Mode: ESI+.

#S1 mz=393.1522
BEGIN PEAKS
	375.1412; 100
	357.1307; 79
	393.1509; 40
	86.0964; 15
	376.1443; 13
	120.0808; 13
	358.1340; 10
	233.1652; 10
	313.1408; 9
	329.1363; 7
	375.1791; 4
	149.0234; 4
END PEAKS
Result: Precursor loses H2O to 375.1412, 2 H2O to 357.1307. Fragments with one fitting formula: 120.0808 C8H10N+, 86.0964 C5H12N+. RT = 225 s

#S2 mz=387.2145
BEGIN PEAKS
	387.2149; 100 [C21H32NaO5+ precursor]
	247.1670; 36 [C14H24NaO2+]
	335.1490; 14
	369.2043; 13 [C21H30NaO4+]
	317.1383; 11
	211.1442; 8
	161.0962; 5 [C11H13O+]
	229.1563; 4 [C14H22NaO+]
	163.0367; 4 [C7H8NaO3+]
	179.1067; 4 [C11H15O2+]
	248.1702; 3
	271.1331; 3
	86.0965; 3
	307.1543; 3 [C17H23O5+]
	289.1439; 3 [C17H21O4+]
	299.1274; 3
	212.1475; 2
	295.1077; 2
	369.0931; 2
	119.0854; 2 [C9H11+]
	177.1277; 2 [C12H17O+]
	370.2085; 2
	353.1585; 2
	257.1175; 2
END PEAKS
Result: C21H32NaO5+; most likely C21H32O5 as [M+Na]+. No structure assigned. Class: Prenol lipids. RT = 225 s

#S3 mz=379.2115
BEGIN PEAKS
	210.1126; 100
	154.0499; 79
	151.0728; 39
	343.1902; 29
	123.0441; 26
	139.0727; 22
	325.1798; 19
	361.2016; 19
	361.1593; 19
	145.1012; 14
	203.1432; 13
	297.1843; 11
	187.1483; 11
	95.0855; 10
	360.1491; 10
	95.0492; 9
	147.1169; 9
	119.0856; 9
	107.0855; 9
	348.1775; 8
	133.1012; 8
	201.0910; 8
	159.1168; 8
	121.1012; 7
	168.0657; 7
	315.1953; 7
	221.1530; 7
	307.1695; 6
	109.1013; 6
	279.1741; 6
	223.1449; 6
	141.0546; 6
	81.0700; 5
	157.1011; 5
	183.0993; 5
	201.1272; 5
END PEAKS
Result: C21H31O6+; most likely C21H30O6 as [M+H]+. No structure assigned. Some main peaks are unassigned, so the spectrum may be mixed. RT = 226 s

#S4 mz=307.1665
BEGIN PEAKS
	307.1649; 100 [C16H23N2O4+ precursor]
	166.0864; 38 [C9H12NO2+]
	120.0809; 37 [C8H10N+]
	114.0914; 33 [C6H12NO+]
	72.0809; 24 [C4H10N+]
	289.1544; 24 [C16H21N2O3+]
	142.0864; 12 [C7H12NO2+]
	207.1013; 10 [C12H15O3+]
	140.0706; 9 [C7H10NO2+]
	86.0965; 9 [C5H12N+]
	176.0700; 8 [C10H10NO2+]
	288.1953; 7
	161.0962; 7 [C11H13O+]
	190.0863; 6 [C11H12NO2+]
	133.1013; 6 [C10H13+]
	276.9958; 6
	154.0864; 6 [C8H12NO2+]
	112.0758; 5 [C6H10NO+]
	119.0855; 5 [C9H11+]
	272.0809; 5
	261.1599; 5 [C15H21N2O2+]
	271.1423; 5
	101.0598; 5 [C5H9O2+]
	81.0700; 4 [C6H9+]
	204.0657; 4 [C11H10NO3+]
	165.0665; 4 [C8H9N2O2+]
	85.0648; 4 [C5H9O+]
	145.1012; 4 [C11H13+]
	194.0804; 4 [C10H12NO3+]
	95.0856; 4 [C7H11+]
	179.1068; 4 [C11H15O2+]
	243.1405; 4
	271.1706; 4
	147.1167; 4 [C11H15+]
	289.1820; 3
	55.0546; 3 [C4H7+]
END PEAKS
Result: Ion formula probably C16H23N2O4+. RT = 229 s

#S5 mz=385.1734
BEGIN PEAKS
	343.1515; 100 [C18H24NaO5+]
	385.1723; 45 [C19H26N2NaO5+ precursor]
	344.1548; 34
	203.1043; 24 [C11H16NaO2+]
	163.0366; 11 [C7H8NaO3+]
	204.1078; 4
END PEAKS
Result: Ion formula probably C19H26N2NaO5+. Another ion of the same compound would help confirm this. RT = 230 s

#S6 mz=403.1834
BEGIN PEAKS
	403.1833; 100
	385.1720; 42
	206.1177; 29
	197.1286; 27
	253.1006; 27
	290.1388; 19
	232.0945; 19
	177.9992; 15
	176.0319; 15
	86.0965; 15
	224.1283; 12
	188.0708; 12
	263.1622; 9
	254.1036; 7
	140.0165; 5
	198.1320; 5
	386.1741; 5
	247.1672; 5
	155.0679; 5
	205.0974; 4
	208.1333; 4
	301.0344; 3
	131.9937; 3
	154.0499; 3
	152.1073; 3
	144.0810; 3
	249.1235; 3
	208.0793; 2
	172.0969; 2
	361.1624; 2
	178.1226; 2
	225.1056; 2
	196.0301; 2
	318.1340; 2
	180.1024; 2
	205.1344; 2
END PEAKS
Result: Precursor loses H2O to 385.1720. Fragments with one fitting formula: 172.0969 C8H14NO3+, 154.0499 C7H8NO3+, 152.1073 C9H14NO+, 144.0810 C10H10N+, 86.0965 C5H12N+. Commonly read as 86.0965 (leucine or isoleucine immonium), though other structures fit. RT = 231 s

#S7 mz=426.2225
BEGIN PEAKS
	385.1732; 100
	281.1497; 45 [C14H21N2O4+]
	197.1287; 32 [C10H17N2O2+]
	309.1447; 28 [C15H21N2O5+]
	263.1393; 17 [C14H19N2O3+]
	209.1288; 14 [C11H17N2O2+]
	426.2203; 14 [C20H32N3O7+ precursor]
	386.1764; 13
	86.0965; 13 [C5H12N+]
	237.1237; 11 [C12H17N2O3+]
	235.1444; 10 [C13H19N2O2+]
	120.0809; 9 [C8H10N+]
	267.1331; 8 [C13H19N2O4+]
	251.1756; 7 [C14H23N2O2+]
	295.1288; 7 [C14H19N2O5+]
	183.1131; 7 [C9H15N2O2+]
	233.1651; 6 [C14H21N2O+]
	382.1737; 5
	282.1532; 5
	249.1242; 4 [C13H17N2O3+]
END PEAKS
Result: Ion formula probably C20H32N3O7+. RT = 232 s

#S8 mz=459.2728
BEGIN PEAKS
	423.2537; 100 [C27H35O4+]
	459.2732; 88 [C27H39O6+ precursor]
	441.2632; 82 [C27H37O5+]
	405.2426; 46 [C27H33O3+]
	421.2197; 35
	327.1956; 27 [C21H27O3+]
	309.1849; 26 [C21H25O2+]
	297.1447; 19
	424.2569; 17
	123.0805; 16 [C8H11O+]
	387.2322; 15 [C27H31O2+]
	442.2677; 14
	109.0649; 14 [C7H9O+]
	116.0707; 12
	173.0962; 11 [C12H13O+]
	335.2005; 10
	345.2056; 10 [C21H29O4+]
	121.0648; 9 [C8H9O+]
	85.0648; 9 [C5H9O+]
	281.1539; 9 [C19H21O2+]
	97.0649; 9 [C6H9O+]
	161.0961; 8 [C11H13O+]
	149.0963; 8 [C10H13O+]
	243.1379; 8 [C16H19O2+]
	289.0716; 8 [C15H13O6+]
	343.1917; 8 [C21H27O4+]
	257.0808; 8 [C15H13O4+]
	403.2084; 8
	373.2010; 8 [C22H29O5+]
	355.1904; 8 [C22H27O4+]
	95.0856; 8 [C7H11+]
	147.0805; 8 [C10H11O+]
	406.2452; 7
	95.0492; 7 [C6H7O+]
	199.1118; 7 [C14H15O+]
	422.2236; 7
END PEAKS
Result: C27H39O6+; most likely C27H38O6 as [M+H]+. No structure assigned. Class: Steroids and steroid derivatives. RT = 232 s

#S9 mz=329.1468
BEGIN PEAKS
	329.1474; 100 [C16H22N2NaO4+ precursor]
	189.1639; 15 [C14H21+]
	109.1013; 10 [C8H13+]
	123.0441; 8 [C7H7O2+]
	311.2005; 8
	187.1483; 7 [C14H19+]
	145.1012; 7 [C11H13+]
	147.1169; 7 [C11H15+]
	95.0492; 6 [C6H7O+]
	141.0547; 5 [C7H9O3+]
	119.0856; 5 [C9H11+]
	293.1898; 4
	105.0699; 3 [C8H9+]
	133.1013; 3 [C10H13+]
	201.1639; 2 [C15H21+]
	243.1381; 2 [C16H19O2+]
	188.1555; 2 [C14H20+•]
	159.1169; 2 [C12H15+]
	107.0856; 2 [C8H11+]
	67.0544; 2 [C5H7+]
	95.0856; 2 [C7H11+]
	81.0336; 2 [C5H5O+]
	81.0700; 2 [C6H9+]
	251.1433; 1
	221.1166; 1 [C13H17O3+]
	173.1328; 1 [C13H17+]
	203.1433; 1 [C14H19O+]
	161.1324; 1 [C12H17+]
	199.1482; 1 [C15H19+]
	247.1324; 1 [C15H19O3+]
	283.2054; 1
	225.1273; 1
	157.1012; 1 [C12H13+]
	273.1487; 1
	265.1951; 1
	69.0700; 1 [C5H9+]
END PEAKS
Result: C16H22N2NaO4+; most likely C16H22N2O4 as [M+Na]+. No structure assigned. This scan alone may not settle the call. RT = 232 s

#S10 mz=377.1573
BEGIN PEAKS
	377.1568; 100 [C18H26NaO7+ precursor]
	359.1465; 19 [C18H24NaO6+]
	275.1255; 5 [C14H20NaO4+]
	341.1744; 4
	219.1379; 3 [C14H19O2+]
	323.1639; 2
	360.1494; 2
	201.1275; 2 [C14H17O+]
	145.1013; 2 [C11H13+]
	359.1843; 1
	295.1695; 1
	173.1324; 1 [C13H17+]
	245.1159; 1 [C13H18NaO3+]
	125.0210; 1 [C4H6NaO3+]
	123.0441; 1 [C7H7O2+]
	313.1802; 1
	95.0868; 1
	177.0888; 1 [C9H14NaO2+]
	95.0504; 1
END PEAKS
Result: C18H26NaO7+; most likely C18H26O7 as [M+Na]+. No structure assigned. RT = 232 s

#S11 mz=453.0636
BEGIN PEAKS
	287.0702; 100 [C19H11O3+]
	435.0532; 92 [C23H15O7S+]
	315.0652; 77 [C20H11O4+]
	316.0716; 36
	371.0369; 36
	288.0749; 19
	399.0320; 14
	343.0420; 14 [C21H11O3S+]
	436.0563; 13
	286.0624; 13 [C19H10O3+•]
	333.0761; 12 [C20H13O5+]
	86.0601; 9
	453.0661; 8 [C23H17O8S+ precursor]
	389.0475; 8 [C22H13O5S+]
	417.0426; 7 [C23H13O6S+]
	435.1915; 7
	314.0580; 7
	372.0398; 5
	417.1875; 4
	317.0772; 4
END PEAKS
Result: C23H17O8S+; most likely C23H16O8S as [M+H]+. No structure assigned. RT = 233 s

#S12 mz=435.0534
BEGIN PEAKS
	316.0726; 100 [C20H12O4+•]
	435.0534; 70 [C23H15O7S+ precursor]
	315.0652; 24 [C20H11O4+]
	317.0762; 14
	417.1875; 14
	371.0370; 12
	287.0702; 12 [C19H11O3+]
	399.0320; 9
	347.0369; 7 [C20H11O4S+]
	329.0262; 5
	399.1769; 4
END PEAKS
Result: Ion formula probably C23H15O7S+. Another ion of the same compound would help confirm this. RT = 233 s

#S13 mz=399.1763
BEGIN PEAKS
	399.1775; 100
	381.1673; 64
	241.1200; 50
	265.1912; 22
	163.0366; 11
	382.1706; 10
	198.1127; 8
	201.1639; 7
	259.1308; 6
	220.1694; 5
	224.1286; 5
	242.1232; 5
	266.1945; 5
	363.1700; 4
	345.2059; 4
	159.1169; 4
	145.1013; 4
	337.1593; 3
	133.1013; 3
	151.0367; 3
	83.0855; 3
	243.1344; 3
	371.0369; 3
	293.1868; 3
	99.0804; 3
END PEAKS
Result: Fragments with one fitting formula: 159.1169 C12H15+, 145.1013 C11H13+. RT = 234 s

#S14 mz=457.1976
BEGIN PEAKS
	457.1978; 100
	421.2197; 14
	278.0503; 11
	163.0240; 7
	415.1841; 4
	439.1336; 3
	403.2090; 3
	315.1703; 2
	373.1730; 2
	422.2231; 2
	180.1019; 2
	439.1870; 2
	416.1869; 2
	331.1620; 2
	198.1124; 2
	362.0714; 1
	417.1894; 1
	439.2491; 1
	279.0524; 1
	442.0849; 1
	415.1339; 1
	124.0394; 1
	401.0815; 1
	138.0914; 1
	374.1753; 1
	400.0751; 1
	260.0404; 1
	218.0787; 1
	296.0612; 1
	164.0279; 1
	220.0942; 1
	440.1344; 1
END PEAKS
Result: Ion formula probably C24H29N2O7+. This scan alone may not settle the call. RT = 234 s

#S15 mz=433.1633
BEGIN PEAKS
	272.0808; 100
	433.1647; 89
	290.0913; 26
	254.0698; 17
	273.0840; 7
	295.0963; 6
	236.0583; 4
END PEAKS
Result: Ranked ion formulas (unconfirmed): C18H29N2O8S+ (score 0.14, explains 87%). RT = 235 s

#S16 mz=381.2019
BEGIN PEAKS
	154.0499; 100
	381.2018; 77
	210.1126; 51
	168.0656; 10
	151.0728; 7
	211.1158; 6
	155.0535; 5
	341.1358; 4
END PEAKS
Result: Fragments with one fitting formula: 168.0656 C8H10NO3+, 154.0499 C7H8NO3+. RT = 236 s

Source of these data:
Organism: Alternaria
Mass spectrometer: Q Exactive
Study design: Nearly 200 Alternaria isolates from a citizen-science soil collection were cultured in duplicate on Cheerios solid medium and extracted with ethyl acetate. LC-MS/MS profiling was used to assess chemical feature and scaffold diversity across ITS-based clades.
Run details: material: fungal culture extract; extract: ethyl acetate; method: C18 reverse phase, positive ESI, Q Exactive; time: 3 weeks
Data set: Chemical and Genetic Fungal Diversity
